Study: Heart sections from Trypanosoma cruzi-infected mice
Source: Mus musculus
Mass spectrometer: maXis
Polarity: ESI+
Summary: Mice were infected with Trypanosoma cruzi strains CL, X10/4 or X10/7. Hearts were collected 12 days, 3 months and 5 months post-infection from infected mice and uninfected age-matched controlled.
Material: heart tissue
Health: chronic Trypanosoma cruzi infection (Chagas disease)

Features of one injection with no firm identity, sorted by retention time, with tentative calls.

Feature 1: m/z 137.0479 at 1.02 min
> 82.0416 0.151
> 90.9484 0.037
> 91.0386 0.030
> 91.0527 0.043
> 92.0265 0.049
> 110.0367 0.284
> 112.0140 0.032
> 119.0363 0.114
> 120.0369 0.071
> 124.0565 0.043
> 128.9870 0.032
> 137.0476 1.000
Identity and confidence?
Ion formula probably C3H10N2O2P+. May be an in-source fragment.
Peak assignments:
  137.0476 C3H10N2O2P+ (precursor)
  110.0367 C2H9NO2P+ (HCN lost)

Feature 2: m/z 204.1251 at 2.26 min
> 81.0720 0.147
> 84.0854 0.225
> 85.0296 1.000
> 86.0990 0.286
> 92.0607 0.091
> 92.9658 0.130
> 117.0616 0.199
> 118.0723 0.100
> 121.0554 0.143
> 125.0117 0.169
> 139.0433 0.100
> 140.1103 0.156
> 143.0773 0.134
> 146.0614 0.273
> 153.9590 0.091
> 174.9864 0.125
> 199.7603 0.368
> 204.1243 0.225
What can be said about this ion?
Ion formula C9H18NO4+; adduct and structure open. A better scan would help confirm this. Much of the strong signal is not assigned to this ion.

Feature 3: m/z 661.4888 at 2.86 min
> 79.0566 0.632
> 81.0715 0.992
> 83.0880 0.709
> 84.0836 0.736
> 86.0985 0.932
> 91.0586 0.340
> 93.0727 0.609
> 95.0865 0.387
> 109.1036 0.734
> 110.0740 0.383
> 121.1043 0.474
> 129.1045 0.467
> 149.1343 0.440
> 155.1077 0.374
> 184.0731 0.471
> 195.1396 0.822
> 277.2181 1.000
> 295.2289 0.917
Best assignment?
By mass alone: 95.0865 C7H11+, 81.0715 C6H9+.

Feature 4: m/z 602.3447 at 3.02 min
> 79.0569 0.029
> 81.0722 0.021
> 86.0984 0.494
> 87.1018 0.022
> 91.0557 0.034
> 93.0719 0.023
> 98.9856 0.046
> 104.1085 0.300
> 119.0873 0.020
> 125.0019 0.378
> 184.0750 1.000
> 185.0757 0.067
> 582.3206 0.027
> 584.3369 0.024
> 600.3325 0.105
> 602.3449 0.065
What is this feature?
Likely the lipid PC 22:4;O (C30H52NO9P, [M+H]+).
Peak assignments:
  602.3449 C30H53NO9P+ (precursor)
  104.1085 C5H14NO+
  98.9856 H4O4P+

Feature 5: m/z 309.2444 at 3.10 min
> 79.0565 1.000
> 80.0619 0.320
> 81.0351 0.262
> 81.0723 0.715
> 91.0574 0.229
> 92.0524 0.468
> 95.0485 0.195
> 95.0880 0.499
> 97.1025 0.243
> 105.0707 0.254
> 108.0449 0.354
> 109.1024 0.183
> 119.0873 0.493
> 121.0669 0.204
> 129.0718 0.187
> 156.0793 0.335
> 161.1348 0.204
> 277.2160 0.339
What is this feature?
Ion formula probably C19H33O3+. A better scan would help confirm this. Much of the strong signal is not assigned to this ion.

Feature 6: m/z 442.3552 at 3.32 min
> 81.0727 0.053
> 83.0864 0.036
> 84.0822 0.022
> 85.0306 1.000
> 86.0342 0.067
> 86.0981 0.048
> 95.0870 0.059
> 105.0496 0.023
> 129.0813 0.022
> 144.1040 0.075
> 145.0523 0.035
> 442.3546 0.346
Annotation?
Ion formula probably C25H48NO5+. A better scan would help confirm this. Much of the strong signal is not assigned to this ion.

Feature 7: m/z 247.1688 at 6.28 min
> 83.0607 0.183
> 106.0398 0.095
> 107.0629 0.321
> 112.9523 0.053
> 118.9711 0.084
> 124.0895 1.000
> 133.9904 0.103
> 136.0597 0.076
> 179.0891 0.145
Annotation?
Ion formula C12H19N6+; adduct and structure open. A better scan would help confirm this. Much of the strong signal is not assigned to this ion.
